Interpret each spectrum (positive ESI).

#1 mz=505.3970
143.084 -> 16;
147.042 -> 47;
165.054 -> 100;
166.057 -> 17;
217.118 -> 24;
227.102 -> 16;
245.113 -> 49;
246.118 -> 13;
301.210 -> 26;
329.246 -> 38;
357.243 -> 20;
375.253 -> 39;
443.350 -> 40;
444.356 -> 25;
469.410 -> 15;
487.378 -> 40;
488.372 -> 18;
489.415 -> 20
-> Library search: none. Formula: undetermined. Mass differences fit NH3 to 488.372. Retention time: 15.2 min.

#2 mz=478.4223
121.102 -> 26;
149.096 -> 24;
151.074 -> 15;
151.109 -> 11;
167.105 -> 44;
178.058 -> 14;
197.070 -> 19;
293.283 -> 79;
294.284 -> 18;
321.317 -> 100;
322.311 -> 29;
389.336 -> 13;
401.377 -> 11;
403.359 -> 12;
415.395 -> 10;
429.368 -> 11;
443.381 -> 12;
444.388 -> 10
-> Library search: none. Ranked ion formulas (unconfirmed): C30H56NO3+ (75% of fragment height). Mass differences fit H2O + NH3 to 443.381. By mass alone: 121.102 C9H13+. Retention time: 15.5 min.

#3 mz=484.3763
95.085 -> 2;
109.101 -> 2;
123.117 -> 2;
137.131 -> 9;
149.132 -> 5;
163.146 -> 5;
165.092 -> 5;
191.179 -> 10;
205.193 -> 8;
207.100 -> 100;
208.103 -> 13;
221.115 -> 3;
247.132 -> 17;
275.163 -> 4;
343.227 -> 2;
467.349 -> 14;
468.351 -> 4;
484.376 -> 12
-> Assigned ions: 247.132 C15H19O3+, 207.100 C12H15O3+. [M+NH4]+ of C31H46O3; a weak lead is CC(=O)Oc1c(C)c(C)c2c(c1C)CCC(C)(CCC=C(C)CCC=C(C)CCC=C(C)C)O2 or something close to it. Class: Prenol lipids. Confidence 0.52. Retention time: 15.3 min.
Structure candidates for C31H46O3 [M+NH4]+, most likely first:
  CC(=O)Oc1c(C)c(C)c2c(c1C)CCC(C)(CCC=C(C)CCC=C(C)CCC=C(C)C)O2 (37%)
  CC(=O)Oc1c(C)c(C)c(O)c(CC=C(C)CCC=C(C)CCC=C(C)CCC=C(C)C)c1C (5%)
  CC(C)=CCCC(C)=CCCC(C)=CCCC1(C)CCc2cc(OC(=O)C(C)C)cc(C)c2O1 (3%)
  something else (55%)

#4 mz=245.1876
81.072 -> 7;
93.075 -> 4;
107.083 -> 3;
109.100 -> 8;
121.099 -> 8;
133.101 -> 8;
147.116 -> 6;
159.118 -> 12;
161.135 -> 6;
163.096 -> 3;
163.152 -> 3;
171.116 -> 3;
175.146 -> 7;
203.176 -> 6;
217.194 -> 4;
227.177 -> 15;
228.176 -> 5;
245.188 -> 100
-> Peaks explained: 227.177 C17H23+, 175.146 C13H19+, 159.118 C12H15+, 133.101 C10H13+, 121.099 C9H13+, 109.100 C8H13+. Best ion formula, uncertain: C17H25O+. Confidence 0.66. Retention time: 15.8 min.

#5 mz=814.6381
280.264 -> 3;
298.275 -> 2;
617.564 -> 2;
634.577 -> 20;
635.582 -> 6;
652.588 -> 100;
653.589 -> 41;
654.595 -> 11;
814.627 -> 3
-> A weak lead: HexCer 40:2;O4, C46H87NO10, [M+H]+. Confidence 0.65. Retention time: 15.5 min.

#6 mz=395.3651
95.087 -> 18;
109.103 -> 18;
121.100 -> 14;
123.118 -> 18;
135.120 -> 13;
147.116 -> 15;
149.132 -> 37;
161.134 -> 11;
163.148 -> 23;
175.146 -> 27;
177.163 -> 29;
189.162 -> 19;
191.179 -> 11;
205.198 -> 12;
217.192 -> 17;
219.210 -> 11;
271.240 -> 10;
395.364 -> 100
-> Main product ions: 177.163 C13H21+, 175.146 C13H19+, 163.148 C12H19+, 149.132 C11H17+. Best ion formula, uncertain: C29H47+. Confidence 0.77. Retention time: 15.5 min.

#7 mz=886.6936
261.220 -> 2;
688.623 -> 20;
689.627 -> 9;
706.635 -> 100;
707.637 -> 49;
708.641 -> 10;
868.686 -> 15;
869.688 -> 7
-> Peaks explained: 868.686 C50H94NO10+, 706.635 C44H84NO5+, 688.623 C44H82NO4+. Likely the lipid HexCer 44:2;O5 (C50H95NO11, [M+H]+). Confidence 0.80. Retention time: 15.6 min.

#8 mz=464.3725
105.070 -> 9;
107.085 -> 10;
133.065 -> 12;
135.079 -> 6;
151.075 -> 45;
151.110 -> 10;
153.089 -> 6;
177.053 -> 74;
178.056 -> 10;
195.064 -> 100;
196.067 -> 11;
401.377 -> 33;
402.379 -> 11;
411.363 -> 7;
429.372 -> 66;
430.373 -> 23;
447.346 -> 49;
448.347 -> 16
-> Main product ions: 195.064 C10H11O4+, 177.053 C10H9O3+. C28H50NO4+; most likely C28H46O4 as [M+NH4]+. No structure assigned. Confidence 0.78. Retention time: 15.6 min.

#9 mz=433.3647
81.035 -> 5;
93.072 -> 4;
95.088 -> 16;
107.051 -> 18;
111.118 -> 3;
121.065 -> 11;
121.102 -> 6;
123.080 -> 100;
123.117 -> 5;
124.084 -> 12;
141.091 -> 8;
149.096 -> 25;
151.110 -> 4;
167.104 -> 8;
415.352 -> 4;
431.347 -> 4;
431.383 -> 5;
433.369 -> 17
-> Best ion formula, uncertain: C28H49O3+. This scan alone may not settle the call. Confidence 0.55. Retention time: 15.2 min.
Structure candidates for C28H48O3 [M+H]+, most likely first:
  gamma-tocopherylquinone, CC1=C(C)C(=O)C(CCC(C)(O)CCCC(C)CCCC(C)CCCC(C)C)=CC1=O (10%)
  beta-Tocopheryl quinone, CC1=CC(=O)C(C)=C(CCC(C)(O)CCCC(C)CCCC(C)CCCC(C)C)C1=O (4%)
  something else (86%)

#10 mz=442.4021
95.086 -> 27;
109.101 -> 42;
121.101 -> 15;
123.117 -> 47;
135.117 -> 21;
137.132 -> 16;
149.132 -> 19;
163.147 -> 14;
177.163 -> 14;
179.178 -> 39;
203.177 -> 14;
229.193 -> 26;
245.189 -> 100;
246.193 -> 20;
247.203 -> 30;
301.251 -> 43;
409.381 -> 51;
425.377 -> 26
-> Peaks explained: 245.189 C17H25O+, 123.117 C9H15+. Best ion formula, uncertain: C30H52NO+. Confidence 0.58. Retention time: 15.6 min.

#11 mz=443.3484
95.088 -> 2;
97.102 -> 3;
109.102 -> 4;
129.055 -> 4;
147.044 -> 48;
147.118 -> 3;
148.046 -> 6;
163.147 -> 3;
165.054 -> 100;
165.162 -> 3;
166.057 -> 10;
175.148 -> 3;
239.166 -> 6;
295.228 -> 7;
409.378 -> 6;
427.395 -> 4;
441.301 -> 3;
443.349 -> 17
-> Peaks explained: 295.228 C18H31O3+, 239.166 C14H23O3+, 165.054 C9H9O3+, 147.044 C9H7O2+. Best ion formula, uncertain: C29H47O3+. Confidence 0.51. Retention time: 15.2 min.

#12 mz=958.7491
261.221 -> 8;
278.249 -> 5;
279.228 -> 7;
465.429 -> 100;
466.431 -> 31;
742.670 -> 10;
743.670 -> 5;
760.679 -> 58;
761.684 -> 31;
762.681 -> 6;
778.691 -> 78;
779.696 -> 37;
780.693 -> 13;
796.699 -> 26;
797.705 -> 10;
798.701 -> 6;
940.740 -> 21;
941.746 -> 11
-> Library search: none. Formula: undetermined. Mass differences fit H2O to 940.740, C6H10O5 to 796.699, C6H12O6 to 778.691. Retention time: 15.7 min.

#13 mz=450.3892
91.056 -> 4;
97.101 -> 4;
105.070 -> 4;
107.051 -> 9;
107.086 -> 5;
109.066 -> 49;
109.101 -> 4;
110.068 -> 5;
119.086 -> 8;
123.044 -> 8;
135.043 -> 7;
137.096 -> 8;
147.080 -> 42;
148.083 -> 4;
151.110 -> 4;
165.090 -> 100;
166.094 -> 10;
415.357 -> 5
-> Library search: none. Ranked ion formulas (unconfirmed): C28H52NO3+ (85% of fragment height). By mass alone: 107.086 C8H11+. Retention time: 15.8 min.

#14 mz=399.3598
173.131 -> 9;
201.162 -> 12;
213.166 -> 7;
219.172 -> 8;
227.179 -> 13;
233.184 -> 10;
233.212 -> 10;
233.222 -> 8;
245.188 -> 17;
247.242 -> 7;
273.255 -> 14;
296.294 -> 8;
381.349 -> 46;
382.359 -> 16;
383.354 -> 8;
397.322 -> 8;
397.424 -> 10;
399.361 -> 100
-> Best ion formula, uncertain: C28H47O+. Class: Steroids and steroid derivatives. Confidence 0.81. Retention time: 15.7 min.
Structure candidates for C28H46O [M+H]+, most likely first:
  C=C(CCC(C)C1CCC2C3CCC4CC(O)CCC45CC35CCC12C)C(C)C (10%)
  episterol, C=C(CCC(C)C1CCC2C3=CCC4CC(O)CCC4(C)C3CCC21C)C(C)C (10%)
  fecosterol, C=C(CCC(C)C1CCC2C3=C(CCC21C)C1(C)CCC(O)CC1CC3)C(C)C (8%)
  C=C(C)C(C)CCC(C)C1CCC2C3CCC4CC(O)CCC45CC35CCC12C (4%)
  something else (68%)

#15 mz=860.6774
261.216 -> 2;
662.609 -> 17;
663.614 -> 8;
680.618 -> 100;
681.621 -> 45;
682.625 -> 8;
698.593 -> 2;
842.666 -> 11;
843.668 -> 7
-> Peaks explained: 842.666 C48H92NO10+, 680.618 C42H82NO5+, 662.609 C42H80NO4+. A weak lead: HexCer 42:1;O5, C48H93NO11, [M+H]+. Confidence 0.65. Retention time: 15.6 min.

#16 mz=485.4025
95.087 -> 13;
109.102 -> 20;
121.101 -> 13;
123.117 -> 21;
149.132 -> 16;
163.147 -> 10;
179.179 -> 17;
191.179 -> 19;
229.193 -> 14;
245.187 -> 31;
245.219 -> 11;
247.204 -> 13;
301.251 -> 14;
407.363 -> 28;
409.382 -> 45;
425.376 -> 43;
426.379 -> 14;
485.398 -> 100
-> Main product ions: 425.376 C30H49O+, 409.382 C30H49+, 407.363 C30H47+, 245.187 C17H25O+. Best ion formula, uncertain: C32H53O3+. Class: Prenol lipids. Confidence 0.68. Retention time: 15.7 min.

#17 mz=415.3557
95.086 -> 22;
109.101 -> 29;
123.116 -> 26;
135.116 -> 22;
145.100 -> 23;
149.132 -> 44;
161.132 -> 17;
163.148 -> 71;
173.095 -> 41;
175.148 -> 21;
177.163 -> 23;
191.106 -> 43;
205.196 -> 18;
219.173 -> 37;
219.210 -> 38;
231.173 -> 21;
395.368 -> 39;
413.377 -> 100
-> Best ion formula, uncertain: C28H47O2+. This scan alone may not settle the call. Confidence 0.73. Retention time: 15.4 min.
Structure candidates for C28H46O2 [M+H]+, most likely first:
  C=CC(C)(O)CCC(C)C1CCC2C3CC=C4CC(C)(O)CCC4(C)C3CCC12C (6%)
  Cholesterol Formate, CC(C)CCCC(C)C1CCC2C3CC=C4CC(OC=O)CCC4(C)C3CCC12C (4%)
  something else (90%)

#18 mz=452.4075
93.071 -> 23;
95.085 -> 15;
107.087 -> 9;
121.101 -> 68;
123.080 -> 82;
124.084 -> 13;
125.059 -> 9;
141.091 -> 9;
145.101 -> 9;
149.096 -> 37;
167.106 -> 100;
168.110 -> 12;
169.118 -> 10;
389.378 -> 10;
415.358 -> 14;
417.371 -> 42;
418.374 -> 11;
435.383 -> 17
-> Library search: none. Ranked ion formulas (unconfirmed): C28H54NO3+ (75% of fragment height). If C28H54NO3+: fragment formulas: 417.371 C28H49O2+, 167.106 C10H15O2+, 149.096 C10H13O+, 123.080 C8H11O+, 121.101 C9H13+, 93.071 C7H9+. Mass differences fit NH3 to 435.383, H2O + NH3 to 417.371. Retention time: 15.2 min.

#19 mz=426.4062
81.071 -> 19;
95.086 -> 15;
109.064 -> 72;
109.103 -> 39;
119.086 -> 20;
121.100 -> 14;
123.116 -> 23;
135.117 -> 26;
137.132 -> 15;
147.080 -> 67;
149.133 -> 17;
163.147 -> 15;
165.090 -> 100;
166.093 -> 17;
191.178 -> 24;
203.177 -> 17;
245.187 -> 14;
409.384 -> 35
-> Best ion formula, uncertain: C30H52N+. Another ion of the same compound would help confirm this. Confidence 0.65. Retention time: 15.6 min.

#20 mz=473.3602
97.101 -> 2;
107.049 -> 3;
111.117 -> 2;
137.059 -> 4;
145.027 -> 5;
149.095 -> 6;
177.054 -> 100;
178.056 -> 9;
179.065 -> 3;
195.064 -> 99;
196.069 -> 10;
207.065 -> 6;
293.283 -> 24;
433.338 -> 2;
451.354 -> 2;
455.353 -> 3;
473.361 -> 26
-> Main product ions: 293.283 C20H37O+, 207.065 C11H11O4+, 195.064 C10H11O4+, 177.054 C10H9O3+, 149.095 C10H13O+, 145.027 C9H5O2+. C30H49O4+; most likely C30H48O4 as [M+H]+. No structure assigned. Confidence 0.77. Retention time: 15.7 min.
Structure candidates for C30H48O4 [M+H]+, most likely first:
  COc1cc(C=CC(=O)OCC=C(C)CCCC(C)CCCC(C)CCCC(C)C)ccc1O (in silico) (16%)
  CCCCCCCCC=CCCCCCCCCCCOC(=O)C=Cc1ccc(O)c(OC)c1 (16%)
  something else (68%)

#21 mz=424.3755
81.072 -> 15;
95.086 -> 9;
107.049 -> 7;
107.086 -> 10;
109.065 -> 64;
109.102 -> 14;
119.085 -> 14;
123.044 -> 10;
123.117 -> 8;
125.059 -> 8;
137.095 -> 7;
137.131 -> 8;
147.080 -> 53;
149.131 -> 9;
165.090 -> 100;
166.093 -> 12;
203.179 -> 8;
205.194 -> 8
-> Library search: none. Ranked ion formulas (unconfirmed): C26H50NO3+ (90% of fragment height). By mass alone: 109.102 C8H13+, 95.086 C7H11+. Retention time: 15.4 min.

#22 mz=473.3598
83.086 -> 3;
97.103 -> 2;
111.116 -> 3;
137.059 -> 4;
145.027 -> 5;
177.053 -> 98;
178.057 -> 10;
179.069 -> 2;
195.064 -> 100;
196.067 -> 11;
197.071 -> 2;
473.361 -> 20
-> Main product ions: 195.064 C10H11O4+, 177.053 C10H9O3+, 145.027 C9H5O2+. Best ion formula, uncertain: C30H49O4+. Confidence 0.83. Retention time: 15.4 min.

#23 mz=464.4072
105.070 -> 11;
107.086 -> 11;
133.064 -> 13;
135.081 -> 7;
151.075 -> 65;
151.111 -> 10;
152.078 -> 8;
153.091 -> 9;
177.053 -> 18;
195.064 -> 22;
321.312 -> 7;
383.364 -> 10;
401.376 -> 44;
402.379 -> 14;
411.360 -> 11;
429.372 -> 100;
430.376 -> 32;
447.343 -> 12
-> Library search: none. Ranked ion formulas (unconfirmed): C29H54NO3+ (82% of fragment height). Mass differences fit H2O + NH3 to 429.372. Retention time: 15.6 min.

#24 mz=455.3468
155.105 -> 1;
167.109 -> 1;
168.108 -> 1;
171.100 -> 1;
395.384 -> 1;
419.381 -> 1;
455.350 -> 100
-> Best ion formula, uncertain: C30H47O3+. This scan alone may not settle the call. Retention time: 15.3 min.

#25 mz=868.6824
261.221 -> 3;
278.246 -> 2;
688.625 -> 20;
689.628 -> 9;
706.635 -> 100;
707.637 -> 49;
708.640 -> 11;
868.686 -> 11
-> Best ion formula, uncertain: C50H94NO10+. Another ion of the same compound would help confirm this. Confidence 0.62. Retention time: 15.6 min.

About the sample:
Organism: Euphorbia milii
MS platform: Maxis II q-TOF
Preparation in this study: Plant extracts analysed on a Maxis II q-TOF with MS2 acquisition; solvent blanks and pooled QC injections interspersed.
Material: stem
Dataset: Various plant parts
